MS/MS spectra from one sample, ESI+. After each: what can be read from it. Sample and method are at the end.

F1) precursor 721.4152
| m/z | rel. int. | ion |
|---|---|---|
| 81.0342 | 100 | C5H5O+ |
| 81.0706 | 91 | C6H9+ |
| 91.0548 | 78 | C7H7+ |
| 67.0550 | 77 | C5H7+ |
| 275.2005 | 75 | C18H27O2+ |
| 79.0549 | 70 | C6H7+ |
| 93.0705 | 61 | C7H9+ |
| 105.0703 | 58 | C8H9+ |
| 119.0857 | 47 | C9H11+ |
| 211.1325 | 44 | C12H19O3+ |
| 95.0859 | 43 | C7H11+ |
| 107.0859 | 40 | C8H11+ |
| 95.0496 | 36 | C6H7O+ |
| 55.0551 | 36 | C4H7+ |
| 131.0856 | 35 | C10H11+ |
| 193.1224 | 33 | C12H17O2+ |
| 541.3501 | 33 |  |
| 147.1168 | 32 | C11H15+ |
| 267.1591 | 32 | C15H23O4+ |
| 349.2366 | 30 | C21H33O4+ |
| 133.1013 | 29 | C10H13+ |
| 83.0862 | 28 | C6H11+ |
Call: Likely formula C39H60O12 ([M+H]+, ion C39H61O12+). Estimated probability 0.75. Energy setting: 27.5.

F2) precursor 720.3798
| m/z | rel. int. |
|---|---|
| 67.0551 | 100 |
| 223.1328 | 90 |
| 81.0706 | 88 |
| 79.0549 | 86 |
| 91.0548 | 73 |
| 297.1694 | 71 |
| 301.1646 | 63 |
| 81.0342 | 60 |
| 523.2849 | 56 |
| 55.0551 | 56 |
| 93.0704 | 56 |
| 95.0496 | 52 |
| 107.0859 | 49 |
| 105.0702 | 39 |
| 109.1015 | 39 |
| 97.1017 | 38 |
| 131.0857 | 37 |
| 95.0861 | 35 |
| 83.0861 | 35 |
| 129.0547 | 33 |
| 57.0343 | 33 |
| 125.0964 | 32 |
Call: Small ions: 131.0857 C10H11+, 129.0547 C6H9O3+, 125.0964 C8H13O+, 109.1015 C8H13+, 107.0859 C8H11+, 105.0702 C8H9+, 97.1017 C7H13+, 95.0861 C7H11+, 95.0496 C6H7O+, 93.0704 C7H9+, 91.0548 C7H7+. No formula scored well. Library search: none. Energy setting: 27.5.

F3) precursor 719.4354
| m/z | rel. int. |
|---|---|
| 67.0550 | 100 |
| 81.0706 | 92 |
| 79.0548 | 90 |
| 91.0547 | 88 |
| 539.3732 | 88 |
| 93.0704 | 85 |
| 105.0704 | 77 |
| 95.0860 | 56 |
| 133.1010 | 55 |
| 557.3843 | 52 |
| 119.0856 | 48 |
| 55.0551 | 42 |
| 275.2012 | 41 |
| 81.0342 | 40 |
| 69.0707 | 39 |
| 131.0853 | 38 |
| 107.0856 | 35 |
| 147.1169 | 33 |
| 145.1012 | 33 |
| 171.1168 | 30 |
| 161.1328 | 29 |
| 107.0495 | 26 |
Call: Neutral losses: C6H10O5 to 557.3843, C6H12O6 to 539.3732. Small ions: 171.1168 C13H15+, 161.1328 C12H17+, 147.1169 C11H15+, 145.1012 C11H13+, 133.1010 C10H13+, 131.0853 C10H11+, 119.0856 C9H11+, 107.0856 C8H11+, 107.0495 C7H7O+, 105.0704 C8H9+, 95.0860 C7H11+, 93.0704 C7H9+, 91.0547 C7H7+. No formula scored well. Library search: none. Energy setting: 27.5.

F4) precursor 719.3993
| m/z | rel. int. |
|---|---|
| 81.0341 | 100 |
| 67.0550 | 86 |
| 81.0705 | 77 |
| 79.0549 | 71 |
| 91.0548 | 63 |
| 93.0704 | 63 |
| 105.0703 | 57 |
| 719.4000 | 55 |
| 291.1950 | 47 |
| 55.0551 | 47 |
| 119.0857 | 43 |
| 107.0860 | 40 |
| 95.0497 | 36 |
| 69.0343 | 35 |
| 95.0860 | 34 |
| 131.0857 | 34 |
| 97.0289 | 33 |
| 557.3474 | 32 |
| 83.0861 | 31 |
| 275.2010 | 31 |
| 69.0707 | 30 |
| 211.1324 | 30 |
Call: Neutral losses: C6H10O5 to 557.3474. Small ions: 131.0857 C10H11+, 119.0857 C9H11+, 107.0860 C8H11+, 105.0703 C8H9+, 97.0289 C5H5O2+, 95.0860 C7H11+, 95.0497 C6H7O+, 93.0704 C7H9+, 91.0548 C7H7+, 83.0861 C6H11+. No formula scored well. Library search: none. Energy setting: 27.5.

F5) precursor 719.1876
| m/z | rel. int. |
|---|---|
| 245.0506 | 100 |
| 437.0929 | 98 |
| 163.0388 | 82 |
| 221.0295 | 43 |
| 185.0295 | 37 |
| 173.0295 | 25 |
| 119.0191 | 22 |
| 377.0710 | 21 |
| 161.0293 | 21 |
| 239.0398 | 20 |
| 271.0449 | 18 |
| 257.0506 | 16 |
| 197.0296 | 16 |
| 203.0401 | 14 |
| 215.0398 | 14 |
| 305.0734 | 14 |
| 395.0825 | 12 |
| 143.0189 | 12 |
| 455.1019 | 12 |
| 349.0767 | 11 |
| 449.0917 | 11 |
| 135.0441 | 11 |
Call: Neutral losses: C12H20O10 to 395.0825. Ranked ion formulas (unconfirmed): C39H31N2O12+ (87% of fragment height). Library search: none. Energy setting: 27.5.

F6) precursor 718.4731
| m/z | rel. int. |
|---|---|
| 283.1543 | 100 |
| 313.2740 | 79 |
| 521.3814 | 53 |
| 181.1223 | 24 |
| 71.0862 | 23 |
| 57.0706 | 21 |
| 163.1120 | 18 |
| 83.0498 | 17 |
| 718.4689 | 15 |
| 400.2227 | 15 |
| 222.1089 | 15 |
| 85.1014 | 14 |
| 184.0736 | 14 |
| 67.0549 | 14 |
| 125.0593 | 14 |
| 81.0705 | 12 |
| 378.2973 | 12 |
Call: Small ions: 163.1120 C11H15O+, 85.1014 C6H13+, 81.0705 C6H9+. No formula scored well. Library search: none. Energy setting: 27.5.

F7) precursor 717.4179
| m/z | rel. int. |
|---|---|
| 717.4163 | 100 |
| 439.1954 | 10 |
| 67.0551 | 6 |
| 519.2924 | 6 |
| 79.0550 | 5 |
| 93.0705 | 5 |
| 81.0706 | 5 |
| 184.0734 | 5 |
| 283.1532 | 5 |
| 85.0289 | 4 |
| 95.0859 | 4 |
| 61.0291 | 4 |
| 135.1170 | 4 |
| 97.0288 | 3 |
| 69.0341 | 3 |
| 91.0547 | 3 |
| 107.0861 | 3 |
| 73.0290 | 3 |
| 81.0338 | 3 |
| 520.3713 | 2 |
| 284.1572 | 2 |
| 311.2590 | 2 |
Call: Small ions: 135.1170 C10H15+, 107.0861 C8H11+, 97.0288 C5H5O2+, 95.0859 C7H11+, 91.0547 C7H7+, 85.0289 C4H5O2+, 81.0338 C5H5O+, 73.0290 C3H5O2+. No formula scored well. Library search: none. Energy setting: 27.5.

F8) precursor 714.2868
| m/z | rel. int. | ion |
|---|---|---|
| 682.2602 | 100 | C34H40N3O12+ (loss of CH4O) |
| 339.1339 | 62 | C19H19N2O4+ |
| 367.1289 | 49 | C20H19N2O5+ |
| 488.1818 | 37 | C27H26N3O6+ |
| 520.2076 | 30 | C28H30N3O7+ |
| 506.1913 | 26 | C27H28N3O7+ |
| 335.1024 | 24 | C19H15N2O4+ |
| 166.0864 | 23 | C9H12NO2+ |
| 355.1292 | 21 | C19H19N2O5+ |
| 353.1136 | 19 | C19H17N2O5+ |
| 279.1122 | 19 | C17H15N2O2+ |
| 265.0968 | 18 | C16H13N2O2+ |
| 650.2351 | 14 | C33H36N3O11+ (loss of C2H8O2) |
| 289.0969 | 14 | C18H13N2O2+ |
| 138.0914 | 12 | C8H12NO+ |
| 237.1026 | 11 | C15H13N2O+ |
| 251.1182 | 10 | C16H15N2O+ |
| 267.1126 | 10 | C16H15N2O2+ |
| 283.1074 | 9 | C16H15N2O3+ |
| 136.0757 | 9 | C8H10NO+ |
| 249.1029 | 8 | C16H13N2O+ |
| 253.0966 | 8 | C15H13N2O2+ |
Call: Likely formula C35H43N3O13 ([M+H]+, ion C35H44N3O13+). Estimated probability 0.81. Energy setting: 27.5.

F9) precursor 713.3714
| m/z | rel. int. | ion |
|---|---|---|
| 713.3726 | 100 | C34H58NaO14+ precursor |
| 469.2054 | 6 | C21H34NaO10+ |
| 85.0289 | 5 | C4H5O2+ |
| 485.2350 | 5 | C22H38NaO10+ |
| 81.0707 | 4 | C6H9+ |
| 61.0293 | 4 | C2H5O2+ |
| 97.0290 | 4 | C5H5O2+ |
| 81.0341 | 4 | C5H5O+ |
| 67.0551 | 4 | C5H7+ |
| 73.0291 | 4 | C3H5O2+ |
| 71.0500 | 3 | C4H7O+ |
| 91.0396 | 3 | C3H7O3+ |
| 91.0549 | 3 | C7H7+ |
| 93.0705 | 3 | C7H9+ |
| 69.0343 | 3 | C4H5O+ |
| 79.0549 | 3 | C6H7+ |
| 133.1013 | 2 | C10H13+ |
| 105.0702 | 2 | C8H9+ |
| 243.0844 | 2 | C9H16NaO6+ |
| 95.0498 | 2 | C6H7O+ |
| 83.0501 | 1 | C5H7O+ |
| 101.0240 | 1 | C4H5O3+ |
Call: Likely formula C34H58O14 ([M+Na]+, ion C34H58NaO14+). Estimated probability 0.75. Energy setting: 27.5.

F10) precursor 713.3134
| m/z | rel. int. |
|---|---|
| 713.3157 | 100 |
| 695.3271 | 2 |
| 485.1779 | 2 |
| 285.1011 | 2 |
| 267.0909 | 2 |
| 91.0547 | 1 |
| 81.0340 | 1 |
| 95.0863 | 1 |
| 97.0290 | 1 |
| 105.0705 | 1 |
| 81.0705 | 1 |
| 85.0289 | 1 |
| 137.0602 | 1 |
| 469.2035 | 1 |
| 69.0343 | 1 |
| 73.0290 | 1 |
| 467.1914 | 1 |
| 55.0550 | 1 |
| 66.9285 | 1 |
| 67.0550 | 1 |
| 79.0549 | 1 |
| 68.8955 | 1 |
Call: Small ions: 137.0602 C8H9O2+, 97.0290 C5H5O2+, 91.0547 C7H7+, 85.0289 C4H5O2+, 81.0340 C5H5O+, 73.0290 C3H5O2+. No formula scored well. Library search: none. Energy setting: 27.5.

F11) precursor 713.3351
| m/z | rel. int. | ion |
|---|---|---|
| 713.3338 | 100 | C33H54NaO15+ precursor |
| 469.2043 | 23 | C21H34NaO10+ |
| 301.0893 | 21 | C11H18NaO8+ |
| 541.2253 | 13 | C24H38NaO12+ |
| 611.3036 | 11 | C29H48NaO12+ |
| 385.1831 | 11 | C17H30NaO8+ |
| 528.2180 | 9 | C23H37NaO12+• |
| 185.0419 | 8 | C6H10NaO5+ |
| 373.1101 | 8 | C14H22NaO10+ |
| 443.1883 | 8 | C19H32NaO10+ |
| 612.3121 | 7 | C29H49NaO12+• |
| 485.1949 | 7 |  |
| 85.0291 | 7 | C4H5O2+ |
| 243.0839 | 6 | C9H16NaO6+ |
| 499.2128 | 6 |  |
| 315.1050 | 5 | C12H20NaO8+ |
| 251.1256 | 5 | C12H20NaO4+ |
| 383.1684 | 5 | C17H28NaO8+ |
| 97.0291 | 5 | C5H5O2+ |
| 395.1682 | 5 | C18H28NaO8+ |
| 349.1613 | 5 |  |
| 61.0293 | 4 | C2H5O2+ |
Call: Ion formula probably C33H54NaO15+. Estimated probability 0.63. Energy setting: 27.5.

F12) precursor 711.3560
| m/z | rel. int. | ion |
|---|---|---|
| 711.3558 | 100 | C34H56NaO14+ precursor |
| 81.0705 | 8 | C6H9+ |
| 467.1882 | 7 | C21H32NaO10+ |
| 67.0551 | 7 | C5H7+ |
| 485.2331 | 5 |  |
| 85.0289 | 5 | C4H5O2+ |
| 93.0702 | 5 | C7H9+ |
| 61.0292 | 5 | C2H5O2+ |
| 97.0289 | 4 | C5H5O2+ |
| 81.0341 | 4 | C5H5O+ |
| 71.0499 | 4 | C4H7O+ |
| 91.0547 | 4 | C7H7+ |
| 107.0859 | 3 | C8H11+ |
| 69.0343 | 3 | C4H5O+ |
| 73.0291 | 3 | C3H5O2+ |
| 91.0396 | 3 | C3H7O3+ |
| 101.0237 | 3 | C4H5O3+ |
| 109.1015 | 3 | C8H13+ |
| 105.0702 | 2 | C8H9+ |
| 243.0847 | 2 | C9H16NaO6+ |
| 83.0862 | 2 | C6H11+ |
| 57.0342 | 2 | C3H5O+ |
Call: Likely formula C34H56O14 ([M+Na]+, ion C34H56NaO14+). Estimated probability 0.79. Energy setting: 27.5.

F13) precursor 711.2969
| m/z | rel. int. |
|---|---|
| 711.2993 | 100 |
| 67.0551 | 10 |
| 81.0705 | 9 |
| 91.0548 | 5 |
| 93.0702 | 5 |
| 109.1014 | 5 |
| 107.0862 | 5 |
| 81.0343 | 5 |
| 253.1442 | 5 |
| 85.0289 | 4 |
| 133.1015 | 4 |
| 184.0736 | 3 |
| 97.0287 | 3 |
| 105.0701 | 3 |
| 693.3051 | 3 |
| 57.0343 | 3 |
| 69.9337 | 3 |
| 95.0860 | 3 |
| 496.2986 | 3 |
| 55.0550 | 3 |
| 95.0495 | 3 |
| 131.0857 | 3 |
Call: Small ions: 133.1015 C10H13+, 131.0857 C10H11+, 109.1014 C8H13+, 105.0701 C8H9+, 97.0287 C5H5O2+, 95.0860 C7H11+, 95.0495 C6H7O+, 93.0702 C7H9+, 91.0548 C7H7+, 85.0289 C4H5O2+. No formula scored well. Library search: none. Energy setting: 27.5.

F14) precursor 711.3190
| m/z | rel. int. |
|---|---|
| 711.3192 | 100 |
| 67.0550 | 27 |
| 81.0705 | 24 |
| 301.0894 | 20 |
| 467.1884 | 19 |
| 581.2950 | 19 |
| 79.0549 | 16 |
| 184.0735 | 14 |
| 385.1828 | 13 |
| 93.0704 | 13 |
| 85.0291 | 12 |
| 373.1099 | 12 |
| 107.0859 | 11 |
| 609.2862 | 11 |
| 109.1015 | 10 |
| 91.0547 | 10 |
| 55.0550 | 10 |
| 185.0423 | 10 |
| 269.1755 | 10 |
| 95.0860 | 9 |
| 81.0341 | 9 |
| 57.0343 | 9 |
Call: Small ions: 109.1015 C8H13+, 107.0859 C8H11+, 95.0860 C7H11+, 93.0704 C7H9+, 91.0547 C7H7+. No formula scored well. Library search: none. Energy setting: 27.5.

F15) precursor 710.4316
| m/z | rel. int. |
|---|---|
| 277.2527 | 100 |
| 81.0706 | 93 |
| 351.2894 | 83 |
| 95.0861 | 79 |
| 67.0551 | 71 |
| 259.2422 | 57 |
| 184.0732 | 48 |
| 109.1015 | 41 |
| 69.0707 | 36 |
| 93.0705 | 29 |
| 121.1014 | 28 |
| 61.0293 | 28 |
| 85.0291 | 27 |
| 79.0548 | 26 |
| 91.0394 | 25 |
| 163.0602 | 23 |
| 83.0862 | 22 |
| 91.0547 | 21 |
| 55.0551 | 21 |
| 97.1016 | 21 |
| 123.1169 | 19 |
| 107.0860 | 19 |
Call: Small ions: 163.0602 C6H11O5+, 123.1169 C9H15+, 121.1014 C9H13+, 109.1015 C8H13+, 107.0860 C8H11+, 97.1016 C7H13+, 95.0861 C7H11+, 91.0547 C7H7+, 91.0394 C3H7O3+. No formula scored well. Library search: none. Energy setting: 27.5.

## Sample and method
Species named by the depositors: Triadica sebifera
MS platform: Q Exactive
Dataset: Reference metabolome of Triadica sebifera, several tissues, redundant spectra removed
